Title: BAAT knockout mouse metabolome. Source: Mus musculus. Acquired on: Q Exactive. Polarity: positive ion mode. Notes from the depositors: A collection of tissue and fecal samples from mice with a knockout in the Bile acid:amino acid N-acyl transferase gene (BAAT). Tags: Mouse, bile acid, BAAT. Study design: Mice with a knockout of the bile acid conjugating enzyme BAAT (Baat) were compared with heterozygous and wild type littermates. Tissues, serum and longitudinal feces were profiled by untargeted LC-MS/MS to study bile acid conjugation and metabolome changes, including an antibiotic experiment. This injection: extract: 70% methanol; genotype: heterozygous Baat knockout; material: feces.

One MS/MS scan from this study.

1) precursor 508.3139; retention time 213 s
56.0497 14 C3H6N+
70.0652 31 C4H8N+
72.0808 15 C4H10N+
74.0600 15 C3H8NO+
84.0444 13 C4H6NO+
84.0808 65 C5H10N+
86.0964 58 C5H12N+
101.0710 22 C4H9N2O+
110.0711 8 C5H8N3+
120.0808 93 C8H10N+
129.1022 36 C6H13N2O+
130.0863 26 C6H12NO2+
142.1229 8 C8H16NO+
147.1128 31 C6H15N2O2+
187.1441 56 C9H19N2O2+
215.1388 17 C10H19N2O3+
294.1814 29 C15H24N3O3+
508.3140 100 C25H42N5O6+ precursor
-> C25H42N5O6+; most likely C25H41N5O6 as [M+H]+. No structure assigned. A better scan would help confirm this. (p = 0.76)
